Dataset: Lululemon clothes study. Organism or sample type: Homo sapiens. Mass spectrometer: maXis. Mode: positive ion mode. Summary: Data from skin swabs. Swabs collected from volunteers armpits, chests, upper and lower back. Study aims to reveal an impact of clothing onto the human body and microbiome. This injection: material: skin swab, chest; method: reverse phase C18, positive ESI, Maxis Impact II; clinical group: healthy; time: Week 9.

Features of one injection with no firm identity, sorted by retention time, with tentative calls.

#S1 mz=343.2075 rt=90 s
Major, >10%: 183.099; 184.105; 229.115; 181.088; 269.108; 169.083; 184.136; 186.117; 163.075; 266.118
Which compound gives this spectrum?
The ion is C16H32NaO6+. A better scan would help confirm this. Some main peaks are unassigned, so the spectrum may be mixed.

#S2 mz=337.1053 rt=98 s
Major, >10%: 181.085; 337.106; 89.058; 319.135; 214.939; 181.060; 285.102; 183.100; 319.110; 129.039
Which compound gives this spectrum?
Tentative composition C18H18NaO5+. Another ion of the same compound would help confirm this.

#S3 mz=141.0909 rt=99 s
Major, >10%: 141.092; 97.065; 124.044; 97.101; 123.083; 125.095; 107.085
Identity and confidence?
Tentative composition C8H13O2+.

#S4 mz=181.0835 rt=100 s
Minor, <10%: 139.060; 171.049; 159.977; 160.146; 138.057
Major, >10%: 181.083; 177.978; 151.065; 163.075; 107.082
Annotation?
The ion is C8H14NaO3+. Another ion of the same compound would help confirm this.

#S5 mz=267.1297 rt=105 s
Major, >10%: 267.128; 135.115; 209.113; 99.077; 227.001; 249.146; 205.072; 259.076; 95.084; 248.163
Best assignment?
Unassigned.

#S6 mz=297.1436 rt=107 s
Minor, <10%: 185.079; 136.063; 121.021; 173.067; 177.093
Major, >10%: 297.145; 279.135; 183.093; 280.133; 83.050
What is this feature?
Tentative composition C12H22N2NaO5+. A better scan would help confirm this.

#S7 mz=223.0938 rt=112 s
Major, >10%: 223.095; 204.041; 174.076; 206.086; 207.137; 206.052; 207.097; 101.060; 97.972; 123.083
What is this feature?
Tentative composition C10H16NaO4+. A better scan would help confirm this.

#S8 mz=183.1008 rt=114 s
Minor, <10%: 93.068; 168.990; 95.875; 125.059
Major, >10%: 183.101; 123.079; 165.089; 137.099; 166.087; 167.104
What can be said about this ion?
Likely formula C10H14O3 ([M+H]+, ion C10H15O3+).

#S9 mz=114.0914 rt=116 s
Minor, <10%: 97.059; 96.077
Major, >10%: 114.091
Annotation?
The ion is C6H12NO+. A better scan would help confirm this.

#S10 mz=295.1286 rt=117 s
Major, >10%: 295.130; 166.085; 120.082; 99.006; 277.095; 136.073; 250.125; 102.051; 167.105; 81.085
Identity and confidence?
The ion is C14H19N2O5+. A better scan would help confirm this.

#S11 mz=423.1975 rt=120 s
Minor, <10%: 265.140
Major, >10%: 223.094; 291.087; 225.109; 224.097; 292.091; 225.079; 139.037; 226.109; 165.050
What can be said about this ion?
Tentative composition C20H32NaO8+.
Peak formulas, by exact mass: 139.037 C5H8NaO3+ | 223.094 C10H16NaO4+ | 225.109 C10H18NaO4+ | 291.087 C13H16NaO6+

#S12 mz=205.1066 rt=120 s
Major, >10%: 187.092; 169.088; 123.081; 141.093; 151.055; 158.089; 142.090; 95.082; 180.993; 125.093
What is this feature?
Tentative composition C9H17O5+.

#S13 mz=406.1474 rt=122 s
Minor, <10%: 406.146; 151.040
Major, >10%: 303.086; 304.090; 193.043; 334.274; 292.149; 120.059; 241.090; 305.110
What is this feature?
Unknown.

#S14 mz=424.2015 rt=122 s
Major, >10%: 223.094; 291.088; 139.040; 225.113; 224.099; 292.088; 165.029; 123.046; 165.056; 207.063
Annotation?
Likely formula C20H32O8 ([M+Na]+, ion C20H32NaO8+). What was isolated is the M+1 isotope of that ion.

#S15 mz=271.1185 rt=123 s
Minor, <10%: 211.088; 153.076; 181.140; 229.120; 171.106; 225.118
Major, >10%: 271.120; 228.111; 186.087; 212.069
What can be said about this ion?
Precursor loses HNCO to 228.111.

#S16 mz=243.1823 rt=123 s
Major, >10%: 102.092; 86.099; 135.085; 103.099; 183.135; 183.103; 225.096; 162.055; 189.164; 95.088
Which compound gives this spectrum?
Fragments with one fitting formula: 103.099 C3H11N4+.

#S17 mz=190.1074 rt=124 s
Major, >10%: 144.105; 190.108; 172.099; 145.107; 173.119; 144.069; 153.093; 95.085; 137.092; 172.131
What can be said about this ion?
Tentative composition C8H16NO4+.

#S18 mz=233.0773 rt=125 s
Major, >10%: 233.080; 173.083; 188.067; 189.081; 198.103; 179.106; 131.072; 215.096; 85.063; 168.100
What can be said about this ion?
Tentative composition C11H14NaO4+. Another ion of the same compound would help confirm this. Some main peaks are unassigned, so the spectrum may be mixed.

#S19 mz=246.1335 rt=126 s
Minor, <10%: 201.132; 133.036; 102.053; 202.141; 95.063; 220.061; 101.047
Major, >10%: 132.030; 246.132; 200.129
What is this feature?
Tentative composition C11H20NO5+. A better scan would help confirm this.
Peak formulas, by exact mass: 132.030 C4H6NO4+ | 200.129 C10H18NO3+ | 246.132 C11H20NO5+ (precursor)

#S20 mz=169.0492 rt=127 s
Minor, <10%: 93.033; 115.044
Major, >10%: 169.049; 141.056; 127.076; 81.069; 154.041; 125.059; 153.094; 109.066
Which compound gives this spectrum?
Tentative composition C8H9O4+.
Peak formulas, by exact mass: 81.069 C6H9+ | 93.033 C6H5O+ | 125.059 C7H9O2+ | 141.056 C7H9O3+ | 169.049 C8H9O4+ (precursor)
Chance of each structure for C8H8O4 [M+H]+: methyl (6-oxocyclohexa-2,4-dien-1-yl) carbonate, COC(=O)OC1C=CC=CC1=O: 0.12 | 2-hydroxy-5-methoxy-3-methylcyclohexa-2,5-diene-1,4-dione, COC1=CC(=O)C(O)=C(C)C1=O: 0.09 | something else: 0.79

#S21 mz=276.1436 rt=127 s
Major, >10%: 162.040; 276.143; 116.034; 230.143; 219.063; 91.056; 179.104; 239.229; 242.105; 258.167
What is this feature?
Tentative composition C12H22NO6+. A better scan would help confirm this.

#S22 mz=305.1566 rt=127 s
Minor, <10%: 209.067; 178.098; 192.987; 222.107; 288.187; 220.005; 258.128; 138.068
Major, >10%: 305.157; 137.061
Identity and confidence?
Tentative composition C12H26NaO7+. Another ion of the same compound would help confirm this.

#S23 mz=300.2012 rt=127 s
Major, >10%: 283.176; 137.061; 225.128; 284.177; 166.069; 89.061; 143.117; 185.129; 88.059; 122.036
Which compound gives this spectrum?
The ion is C12H30NO7+. A better scan would help confirm this.

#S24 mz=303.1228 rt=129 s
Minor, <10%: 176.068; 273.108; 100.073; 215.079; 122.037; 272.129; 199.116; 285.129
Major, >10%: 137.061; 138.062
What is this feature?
Tentative composition C17H19O5+.
Peak formulas, by exact mass: 137.061 C8H9O2+

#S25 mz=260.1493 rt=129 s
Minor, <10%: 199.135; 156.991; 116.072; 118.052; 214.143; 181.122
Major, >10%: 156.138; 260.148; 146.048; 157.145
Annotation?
Tentative composition C12H22NO5+.
Peak formulas, by exact mass: 116.072 C5H10NO2+ | 156.138 C9H18NO+ | 181.122 C11H17O2+ | 214.143 C11H20NO3+ | 260.148 C12H22NO5+ (precursor)

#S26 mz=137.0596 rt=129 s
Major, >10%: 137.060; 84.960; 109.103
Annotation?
Tentative composition C8H9O2+. A better scan would help confirm this.

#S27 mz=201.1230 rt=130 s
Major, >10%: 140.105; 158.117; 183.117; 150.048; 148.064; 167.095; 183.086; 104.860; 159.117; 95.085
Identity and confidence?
The ion is C9H17N2O3+. A better scan would help confirm this.

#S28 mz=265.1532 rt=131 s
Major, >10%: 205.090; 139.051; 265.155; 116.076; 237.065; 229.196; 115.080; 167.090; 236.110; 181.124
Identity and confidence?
Tentative composition C14H21N2O3+. A better scan would help confirm this. Some main peaks are unassigned, so the spectrum may be mixed.

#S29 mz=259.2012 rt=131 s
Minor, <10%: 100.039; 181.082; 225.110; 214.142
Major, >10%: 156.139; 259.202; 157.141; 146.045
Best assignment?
Likely formula C13H26N2O3 ([M+H]+, ion C13H27N2O3+). A better scan would help confirm this.
Peak formulas, by exact mass: 156.139 C9H18NO+ | 259.202 C13H27N2O3+ (precursor)

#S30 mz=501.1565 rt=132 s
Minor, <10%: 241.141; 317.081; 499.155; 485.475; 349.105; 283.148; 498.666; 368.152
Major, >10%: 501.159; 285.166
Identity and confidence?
[M+Na]+ of C20H30O13; a weak lead is Kelampayoside A, COc1cc(OC2OC(COC3OCC(O)(CO)C3O)C(O)C(O)C2O)cc(OC)c1OC or something close to it. Another ion of the same compound would help confirm this.
Peak formulas, by exact mass: 285.166 C13H26NaO5+ | 317.081 C11H18NaO9+

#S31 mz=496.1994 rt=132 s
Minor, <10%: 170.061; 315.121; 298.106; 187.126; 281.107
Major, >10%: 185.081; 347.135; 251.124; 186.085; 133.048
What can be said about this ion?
Tentative composition C20H34NO13+.
Peak formulas, by exact mass: 170.061 C11H8NO+ | 185.081 C9H13O4+ | 315.121 C18H19O5+ | 347.135 C15H23O9+

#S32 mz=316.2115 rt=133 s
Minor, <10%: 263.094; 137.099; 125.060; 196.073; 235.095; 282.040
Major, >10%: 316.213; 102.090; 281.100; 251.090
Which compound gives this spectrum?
Tentative composition C16H30NO5+. A better scan would help confirm this.

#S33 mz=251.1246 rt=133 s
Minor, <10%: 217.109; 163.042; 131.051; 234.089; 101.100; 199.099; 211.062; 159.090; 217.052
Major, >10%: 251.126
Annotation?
Tentative composition C12H20NaO4+. A better scan would help confirm this.

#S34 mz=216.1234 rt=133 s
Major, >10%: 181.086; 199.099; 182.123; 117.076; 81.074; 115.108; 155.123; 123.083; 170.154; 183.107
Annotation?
The ion is C10H18NO4+.
